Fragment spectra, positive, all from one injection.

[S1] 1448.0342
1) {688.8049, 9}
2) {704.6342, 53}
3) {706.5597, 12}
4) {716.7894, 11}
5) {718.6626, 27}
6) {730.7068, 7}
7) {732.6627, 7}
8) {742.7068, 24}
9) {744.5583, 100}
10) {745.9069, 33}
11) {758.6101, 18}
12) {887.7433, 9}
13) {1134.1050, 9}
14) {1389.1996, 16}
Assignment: Best ion formula, uncertain: C82H149N2O14P2+. Another ion of the same compound would help confirm this. Some main peaks are unassigned, so the spectrum may be mixed. Retention 42.8 min.

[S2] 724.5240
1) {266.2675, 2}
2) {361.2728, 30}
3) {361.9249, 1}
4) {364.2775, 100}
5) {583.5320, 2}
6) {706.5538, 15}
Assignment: Best ion formula, uncertain: C41H75NO7P+. A better scan would help confirm this. Retention 42.9 min.

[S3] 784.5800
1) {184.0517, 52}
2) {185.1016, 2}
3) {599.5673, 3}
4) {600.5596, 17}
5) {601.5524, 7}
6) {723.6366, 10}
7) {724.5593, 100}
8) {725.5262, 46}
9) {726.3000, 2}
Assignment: C44H83NO8P+; most likely C44H82NO8P as [M+H]+. No structure assigned. A better scan would help confirm this. Confidence 0.76. Retention 42.9 min.
Peaks:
  m/z 601.5524 C40H73O3+
  m/z 724.5593 C42H79NO6P+ loss of C2H4O2

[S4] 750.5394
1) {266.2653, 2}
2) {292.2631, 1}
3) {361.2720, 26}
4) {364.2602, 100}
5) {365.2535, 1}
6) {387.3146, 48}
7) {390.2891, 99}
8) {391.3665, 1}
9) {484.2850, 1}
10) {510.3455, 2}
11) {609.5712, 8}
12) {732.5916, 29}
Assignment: Composition C43H77NO7P+; not identified further. A better scan would help confirm this. Confidence 0.93. Retention 43.1 min.
Peaks:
  m/z 361.2720 C23H37O3+
  m/z 364.2602 C18H39NO4P+

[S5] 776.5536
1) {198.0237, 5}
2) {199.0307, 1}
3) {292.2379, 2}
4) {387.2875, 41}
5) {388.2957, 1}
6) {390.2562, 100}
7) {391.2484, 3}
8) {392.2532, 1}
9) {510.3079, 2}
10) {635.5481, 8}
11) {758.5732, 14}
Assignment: Composition C45H79NO7P+; not identified further. A better scan would help confirm this. Retention 43.2 min.

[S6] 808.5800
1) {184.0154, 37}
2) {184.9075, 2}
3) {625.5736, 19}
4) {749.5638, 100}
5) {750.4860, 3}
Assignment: C44H84NNaO8P+; most likely C44H84NO8P as [M+Na]+. No structure assigned. A better scan would help confirm this. Confidence 0.75. Retention 43.3 min.
Peaks:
  m/z 625.5736 C39H77O5+

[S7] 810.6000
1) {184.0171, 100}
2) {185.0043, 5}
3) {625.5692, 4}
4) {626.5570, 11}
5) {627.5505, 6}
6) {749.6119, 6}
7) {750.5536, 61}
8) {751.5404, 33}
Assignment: Best ion formula, uncertain: C46H85NO8P+. A better scan would help confirm this. Retention 43.3 min.

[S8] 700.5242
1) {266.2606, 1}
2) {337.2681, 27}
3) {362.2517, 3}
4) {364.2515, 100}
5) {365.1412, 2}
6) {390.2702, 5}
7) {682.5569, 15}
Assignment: Best ion formula, uncertain: C39H75NO7P+. A better scan would help confirm this. Confidence 0.79. Retention 43.5 min.

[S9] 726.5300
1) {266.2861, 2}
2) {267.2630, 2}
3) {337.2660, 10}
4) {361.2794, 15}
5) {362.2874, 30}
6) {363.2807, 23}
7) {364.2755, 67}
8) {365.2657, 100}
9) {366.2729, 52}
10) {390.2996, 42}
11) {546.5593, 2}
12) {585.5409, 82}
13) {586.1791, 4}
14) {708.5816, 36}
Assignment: Best ion formula, uncertain: C41H75NO7P+. The selected precursor is its M+2 isotope peak. Confidence 0.55. Retention 43.6 min.

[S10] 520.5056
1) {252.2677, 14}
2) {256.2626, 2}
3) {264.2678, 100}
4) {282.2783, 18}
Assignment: Tentatively the lipid Cer 34:1;O2 (C34H67NO3, [M+H-H2O]+). Confidence 0.57. Retention 43.9 min.
Peaks:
  m/z 252.2677 C17H34N+
  m/z 264.2678 C18H34N+
  m/z 282.2783 C18H36NO+

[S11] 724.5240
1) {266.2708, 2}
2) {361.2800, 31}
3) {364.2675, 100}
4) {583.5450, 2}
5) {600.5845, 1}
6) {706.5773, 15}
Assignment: Best ion formula, uncertain: C41H75NO7P+. Retention 44.0 min.

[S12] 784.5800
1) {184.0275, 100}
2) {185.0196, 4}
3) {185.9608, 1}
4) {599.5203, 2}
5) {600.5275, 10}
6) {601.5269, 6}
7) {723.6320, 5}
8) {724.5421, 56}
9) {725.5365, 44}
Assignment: Best ion formula, uncertain: C44H83NO8P+. Retention 44.0 min.

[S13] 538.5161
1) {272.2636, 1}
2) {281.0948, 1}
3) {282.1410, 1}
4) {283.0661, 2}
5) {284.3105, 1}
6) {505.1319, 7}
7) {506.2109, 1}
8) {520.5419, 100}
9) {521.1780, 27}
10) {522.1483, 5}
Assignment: Composition C34H68NO3+; not identified further. A better scan would help confirm this. Some main peaks are unassigned, so the spectrum may be mixed. Retention 44.0 min.

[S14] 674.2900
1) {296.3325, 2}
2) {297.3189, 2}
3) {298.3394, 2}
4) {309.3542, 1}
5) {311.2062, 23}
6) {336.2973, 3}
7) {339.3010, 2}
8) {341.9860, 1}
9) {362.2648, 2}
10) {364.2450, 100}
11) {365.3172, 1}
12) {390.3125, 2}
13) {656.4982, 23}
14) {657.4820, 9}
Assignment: Candidate ion formulas, none certain: C36H45NNaO10+, score 0.36. Retention 44.2 min.

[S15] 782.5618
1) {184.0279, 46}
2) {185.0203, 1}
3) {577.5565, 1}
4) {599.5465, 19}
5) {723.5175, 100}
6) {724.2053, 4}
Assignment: Best ion formula, uncertain: C42H82NNaO8P+. A better scan would help confirm this. Confidence 0.86. Retention 44.2 min.

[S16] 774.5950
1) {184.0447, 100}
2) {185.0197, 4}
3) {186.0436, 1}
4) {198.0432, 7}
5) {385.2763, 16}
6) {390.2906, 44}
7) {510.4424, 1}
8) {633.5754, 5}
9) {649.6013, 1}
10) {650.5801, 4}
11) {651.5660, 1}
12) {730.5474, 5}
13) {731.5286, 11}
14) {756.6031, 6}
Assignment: Best ion formula, uncertain: C43H85NO8P+. A better scan would help confirm this. Retention 44.3 min.

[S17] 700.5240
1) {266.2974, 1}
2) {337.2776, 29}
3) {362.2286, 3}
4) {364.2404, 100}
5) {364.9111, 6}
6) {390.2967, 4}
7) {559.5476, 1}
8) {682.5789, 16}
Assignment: Composition C39H75NO7P+; not identified further. A better scan would help confirm this. Retention 44.5 min.

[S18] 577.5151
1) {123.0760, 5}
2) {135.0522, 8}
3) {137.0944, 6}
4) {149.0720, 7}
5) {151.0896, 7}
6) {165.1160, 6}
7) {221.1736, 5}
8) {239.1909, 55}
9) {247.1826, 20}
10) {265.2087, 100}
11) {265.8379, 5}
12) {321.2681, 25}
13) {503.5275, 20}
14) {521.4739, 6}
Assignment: Composition C37H69O4+; not identified further. A better scan would help confirm this. Some main peaks are unassigned, so the spectrum may be mixed. Retention 44.6 min.

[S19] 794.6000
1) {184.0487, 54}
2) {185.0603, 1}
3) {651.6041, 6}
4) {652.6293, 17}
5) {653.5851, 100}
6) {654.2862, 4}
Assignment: Best ion formula, uncertain: C46H85NO7P+. A better scan would help confirm this. Confidence 0.60. Retention 44.6 min.
Peaks:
  m/z 651.6041 C45H79O2+
  m/z 653.5851 C44H77O3+

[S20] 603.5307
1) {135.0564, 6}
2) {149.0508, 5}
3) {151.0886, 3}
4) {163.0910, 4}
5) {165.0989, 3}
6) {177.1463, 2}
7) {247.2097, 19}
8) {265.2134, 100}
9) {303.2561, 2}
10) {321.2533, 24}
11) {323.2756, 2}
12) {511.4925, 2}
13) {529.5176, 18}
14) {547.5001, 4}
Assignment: Best ion formula, uncertain: C39H71O4+. A better scan would help confirm this. Some main peaks are unassigned, so the spectrum may be mixed. Retention 44.9 min.

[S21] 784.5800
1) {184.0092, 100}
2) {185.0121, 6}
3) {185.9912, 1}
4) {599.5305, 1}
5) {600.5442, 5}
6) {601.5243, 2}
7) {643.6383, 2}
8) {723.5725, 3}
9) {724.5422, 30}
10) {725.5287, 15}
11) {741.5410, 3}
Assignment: Best ion formula, uncertain: C44H83NO8P+. A better scan would help confirm this. Retention 45.0 min.

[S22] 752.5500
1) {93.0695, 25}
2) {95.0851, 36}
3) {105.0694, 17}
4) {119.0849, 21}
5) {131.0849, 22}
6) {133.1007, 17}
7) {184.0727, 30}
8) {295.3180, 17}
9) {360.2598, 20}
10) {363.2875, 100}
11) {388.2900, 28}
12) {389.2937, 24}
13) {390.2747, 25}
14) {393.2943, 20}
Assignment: Best ion formula, uncertain: C43H77NO7P+. The selected precursor is its M+2 isotope peak. Confidence 0.57. Retention 45.2 min.

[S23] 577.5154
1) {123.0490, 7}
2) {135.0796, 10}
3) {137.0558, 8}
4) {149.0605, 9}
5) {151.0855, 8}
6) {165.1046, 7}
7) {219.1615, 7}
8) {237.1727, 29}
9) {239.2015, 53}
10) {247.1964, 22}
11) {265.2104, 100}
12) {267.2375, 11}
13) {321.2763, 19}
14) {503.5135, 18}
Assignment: Best ion formula, uncertain: C37H69O4+. A better scan would help confirm this. Retention 45.6 min.

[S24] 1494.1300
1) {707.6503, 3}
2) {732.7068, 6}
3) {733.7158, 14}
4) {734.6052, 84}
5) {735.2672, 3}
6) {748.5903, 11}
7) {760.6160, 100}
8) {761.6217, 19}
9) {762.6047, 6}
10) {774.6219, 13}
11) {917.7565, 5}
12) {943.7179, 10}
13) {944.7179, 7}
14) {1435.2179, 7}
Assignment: Best ion formula, uncertain: C80H164N2NaO16P2+. Another ion of the same compound would help confirm this. Some main peaks are unassigned, so the spectrum may be mixed. Retention 45.6 min.

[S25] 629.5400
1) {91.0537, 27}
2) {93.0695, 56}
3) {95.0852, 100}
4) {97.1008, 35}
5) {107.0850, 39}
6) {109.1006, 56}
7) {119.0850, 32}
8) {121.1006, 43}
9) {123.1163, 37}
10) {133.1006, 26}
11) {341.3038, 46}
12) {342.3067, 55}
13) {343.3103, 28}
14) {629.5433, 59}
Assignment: Low-mass fragments fit 133.1006 C10H13+, 123.1163 C9H15+, 121.1006 C9H13+, 119.0850 C9H11+, 109.1006 C8H13+, 107.0850 C8H11+, 97.1008 C7H13+, 95.0852 C7H11+, 93.0695 C7H9+, 91.0537 C7H7+. Commonly read as 91.0537 (benzyl or tropylium), though other structures fit. Retention 45.8 min.

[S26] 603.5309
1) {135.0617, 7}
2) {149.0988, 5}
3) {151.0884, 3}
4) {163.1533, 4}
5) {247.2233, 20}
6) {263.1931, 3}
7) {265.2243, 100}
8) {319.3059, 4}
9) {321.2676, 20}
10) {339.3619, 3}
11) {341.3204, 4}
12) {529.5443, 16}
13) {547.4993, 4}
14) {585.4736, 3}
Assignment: Composition C39H71O4+; not identified further. A better scan would help confirm this. Some main peaks are unassigned, so the spectrum may be mixed. Retention 45.9 min.

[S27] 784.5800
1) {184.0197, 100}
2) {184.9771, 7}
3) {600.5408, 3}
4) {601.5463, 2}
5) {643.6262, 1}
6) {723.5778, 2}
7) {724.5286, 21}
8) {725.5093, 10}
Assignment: Best ion formula, uncertain: C44H83NO8P+. A better scan would help confirm this. Retention 46.1 min.

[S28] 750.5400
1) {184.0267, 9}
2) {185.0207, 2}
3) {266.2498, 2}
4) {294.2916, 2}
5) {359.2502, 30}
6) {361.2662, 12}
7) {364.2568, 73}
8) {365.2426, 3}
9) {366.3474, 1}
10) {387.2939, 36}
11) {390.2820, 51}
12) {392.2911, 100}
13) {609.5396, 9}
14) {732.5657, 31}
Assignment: Composition C43H77NO7P+; not identified further. Retention 46.3 min.

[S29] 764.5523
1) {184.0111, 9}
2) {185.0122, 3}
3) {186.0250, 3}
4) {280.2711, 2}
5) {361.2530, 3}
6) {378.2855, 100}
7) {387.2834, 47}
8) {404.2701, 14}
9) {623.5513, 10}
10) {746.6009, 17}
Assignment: Best ion formula, uncertain: C44H79NO7P+. A better scan would help confirm this. Retention 46.4 min.

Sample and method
Species: Homo sapiens
Acquired on: LTQ Orbitrap Velos
Study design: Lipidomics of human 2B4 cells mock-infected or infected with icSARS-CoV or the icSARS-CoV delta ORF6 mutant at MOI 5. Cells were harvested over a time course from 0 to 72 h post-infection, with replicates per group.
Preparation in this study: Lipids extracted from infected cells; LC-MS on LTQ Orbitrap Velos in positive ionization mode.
Material: cells
Method: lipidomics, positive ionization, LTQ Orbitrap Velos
Time: 24 h post-infection
Strain: 2B4
Dose: MOI 5
Treatment: mock infection
Dataset: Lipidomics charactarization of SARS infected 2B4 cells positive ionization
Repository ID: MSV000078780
